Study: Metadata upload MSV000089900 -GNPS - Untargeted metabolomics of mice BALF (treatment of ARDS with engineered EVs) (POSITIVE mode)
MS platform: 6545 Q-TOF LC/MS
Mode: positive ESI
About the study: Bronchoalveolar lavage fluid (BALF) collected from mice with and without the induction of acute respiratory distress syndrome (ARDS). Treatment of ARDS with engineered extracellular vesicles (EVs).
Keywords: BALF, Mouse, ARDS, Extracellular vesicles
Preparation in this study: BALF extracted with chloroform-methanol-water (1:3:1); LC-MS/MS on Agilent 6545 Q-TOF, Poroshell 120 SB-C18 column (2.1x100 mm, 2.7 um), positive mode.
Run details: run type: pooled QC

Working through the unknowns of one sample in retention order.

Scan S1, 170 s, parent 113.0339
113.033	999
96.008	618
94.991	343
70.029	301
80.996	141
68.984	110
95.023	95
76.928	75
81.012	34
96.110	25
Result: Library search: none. No confident formula. Losses from the precursor: H2O to 95.023.

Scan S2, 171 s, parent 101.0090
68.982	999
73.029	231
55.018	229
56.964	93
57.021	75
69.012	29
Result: Reads as inorganic or metal-containing ion. Estimated probability 0.80.

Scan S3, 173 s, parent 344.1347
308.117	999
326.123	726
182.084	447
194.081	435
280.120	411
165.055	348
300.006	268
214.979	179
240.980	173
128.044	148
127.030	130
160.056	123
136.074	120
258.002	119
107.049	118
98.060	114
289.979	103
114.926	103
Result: Composition C15H22NO8+; not identified further.

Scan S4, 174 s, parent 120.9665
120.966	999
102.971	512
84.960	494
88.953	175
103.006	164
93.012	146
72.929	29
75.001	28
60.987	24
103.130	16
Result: Reads as inorganic or metal-containing ion. Estimated probability 0.80.

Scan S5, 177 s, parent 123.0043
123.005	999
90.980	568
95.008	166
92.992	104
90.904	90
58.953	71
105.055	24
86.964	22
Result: Reads as inorganic or metal-containing ion. Estimated probability 0.80.

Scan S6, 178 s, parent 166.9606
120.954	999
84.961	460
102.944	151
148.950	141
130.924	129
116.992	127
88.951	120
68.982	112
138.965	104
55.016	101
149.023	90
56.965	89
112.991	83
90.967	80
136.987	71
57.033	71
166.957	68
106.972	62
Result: Reads as inorganic or metal-containing ion. Estimated probability 0.65.

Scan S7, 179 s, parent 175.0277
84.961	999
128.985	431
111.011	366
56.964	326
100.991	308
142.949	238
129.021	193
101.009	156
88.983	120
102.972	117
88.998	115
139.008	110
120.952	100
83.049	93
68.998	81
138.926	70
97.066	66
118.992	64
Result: Reads as inorganic or metal-containing ion. Estimated probability 0.80.

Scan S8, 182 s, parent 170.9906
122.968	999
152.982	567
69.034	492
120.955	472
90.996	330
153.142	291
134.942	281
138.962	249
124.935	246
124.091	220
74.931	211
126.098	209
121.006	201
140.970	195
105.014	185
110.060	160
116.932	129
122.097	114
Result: Composition C4H4NaO6+; not identified further. A better scan would help confirm this. Some main peaks are unassigned, so the spectrum may be mixed.

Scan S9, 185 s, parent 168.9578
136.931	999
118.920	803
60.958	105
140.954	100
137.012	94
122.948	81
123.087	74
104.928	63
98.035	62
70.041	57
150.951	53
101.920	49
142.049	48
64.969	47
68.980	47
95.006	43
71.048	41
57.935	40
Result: Reads as inorganic or metal-containing ion. Estimated probability 0.80.

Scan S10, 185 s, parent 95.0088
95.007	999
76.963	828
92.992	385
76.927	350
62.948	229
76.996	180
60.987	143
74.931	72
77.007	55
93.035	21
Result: Reads as inorganic or metal-containing ion. A better scan would help confirm this. Estimated probability 0.75.

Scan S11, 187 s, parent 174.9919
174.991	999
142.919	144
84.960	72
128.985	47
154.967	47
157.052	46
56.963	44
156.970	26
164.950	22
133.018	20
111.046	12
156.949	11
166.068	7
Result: Reads as inorganic or metal-containing ion. Estimated probability 0.65.

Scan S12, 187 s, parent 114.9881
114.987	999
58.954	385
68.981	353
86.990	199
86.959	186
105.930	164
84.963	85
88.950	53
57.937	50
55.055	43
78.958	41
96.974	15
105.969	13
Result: Reads as inorganic or metal-containing ion. Estimated probability 0.80.

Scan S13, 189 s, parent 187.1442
58.065	999	C3H8N+
187.144	899	precursor
136.931	484
124.125	151
123.118	119
118.920	116
141.152	110
138.980	65
168.990	59
118.960	49
81.030	48
56.048	40
111.958	39
130.983	36
112.074	34
136.112	31
147.015	30
56.966	28
Result: [M+H]+ of C9H18N2O2; best candidate, uncertain: 2,2,6,6-tetramethyl-4-nitropiperidine, CC1(C)CC([N+](=O)[O-])CC(C)(C)N1. A better scan would help confirm this. Estimated probability 0.56.
Candidates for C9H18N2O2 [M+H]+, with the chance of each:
2,2,6,6-tetramethyl-4-nitropiperidine, CC1(C)CC([N+](=O)[O-])CC(C)(C)N1 0.56
not listed 0.44

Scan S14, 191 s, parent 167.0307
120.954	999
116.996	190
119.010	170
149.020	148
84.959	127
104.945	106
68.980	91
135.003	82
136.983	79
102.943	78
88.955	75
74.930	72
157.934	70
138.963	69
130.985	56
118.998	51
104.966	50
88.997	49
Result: Reads as inorganic or metal-containing ion. Estimated probability 0.80.

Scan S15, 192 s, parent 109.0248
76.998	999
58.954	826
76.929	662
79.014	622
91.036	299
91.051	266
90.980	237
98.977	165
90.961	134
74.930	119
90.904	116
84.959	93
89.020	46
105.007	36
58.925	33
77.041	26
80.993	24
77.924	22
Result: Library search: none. No confident formula. Losses from the precursor: CH2O to 79.014, CH4O to 76.998.

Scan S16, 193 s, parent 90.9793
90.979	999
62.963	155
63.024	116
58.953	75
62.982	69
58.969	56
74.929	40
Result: Reads as inorganic or metal-containing ion. Estimated probability 0.80.

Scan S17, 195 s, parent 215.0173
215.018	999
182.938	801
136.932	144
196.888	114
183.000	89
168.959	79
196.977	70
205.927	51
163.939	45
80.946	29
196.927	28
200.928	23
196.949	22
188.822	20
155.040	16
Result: Reads as inorganic or metal-containing ion. Estimated probability 0.80.

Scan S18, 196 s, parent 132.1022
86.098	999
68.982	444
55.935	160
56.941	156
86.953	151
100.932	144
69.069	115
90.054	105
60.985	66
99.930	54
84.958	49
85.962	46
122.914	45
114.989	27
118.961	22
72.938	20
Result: Composition C6H14NO2+; not identified further.

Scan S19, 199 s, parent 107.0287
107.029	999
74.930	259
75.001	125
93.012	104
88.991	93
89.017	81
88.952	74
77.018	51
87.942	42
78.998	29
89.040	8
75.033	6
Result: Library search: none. No confident formula. Losses from the precursor: H2O to 89.017, C2H4 to 78.998, CH2O to 77.018.

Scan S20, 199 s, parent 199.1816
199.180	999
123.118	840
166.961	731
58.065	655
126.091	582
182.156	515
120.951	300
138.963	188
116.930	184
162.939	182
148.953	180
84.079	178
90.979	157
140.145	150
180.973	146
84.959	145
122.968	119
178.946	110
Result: [M+H]+ of C11H22N2O; best candidate, uncertain: N-(2,2,6,6-tetramethylpiperidin-4-yl)acetamide, CC(=O)NC1CC(C)(C)NC(C)(C)C1.

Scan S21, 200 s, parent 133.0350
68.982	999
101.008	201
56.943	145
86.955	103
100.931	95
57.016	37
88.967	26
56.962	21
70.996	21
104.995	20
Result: Likely magnesium adduct ion: MgC3H9O4+. Estimated probability 0.74.

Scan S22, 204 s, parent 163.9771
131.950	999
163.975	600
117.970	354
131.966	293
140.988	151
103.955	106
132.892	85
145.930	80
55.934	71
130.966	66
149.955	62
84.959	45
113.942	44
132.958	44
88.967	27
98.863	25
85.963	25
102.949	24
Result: Reads as inorganic or metal-containing ion. Estimated probability 0.80.

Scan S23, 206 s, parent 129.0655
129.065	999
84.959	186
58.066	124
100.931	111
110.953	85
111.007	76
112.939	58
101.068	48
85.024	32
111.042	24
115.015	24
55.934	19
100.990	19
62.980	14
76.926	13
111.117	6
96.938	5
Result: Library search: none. No confident formula.

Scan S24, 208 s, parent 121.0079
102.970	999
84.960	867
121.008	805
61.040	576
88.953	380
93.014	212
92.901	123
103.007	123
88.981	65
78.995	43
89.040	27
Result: Reads as inorganic or metal-containing ion. Estimated probability 0.80.

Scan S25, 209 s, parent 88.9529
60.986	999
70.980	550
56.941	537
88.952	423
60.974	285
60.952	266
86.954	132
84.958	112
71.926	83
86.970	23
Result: Reads as inorganic or metal-containing ion. Estimated probability 0.80.
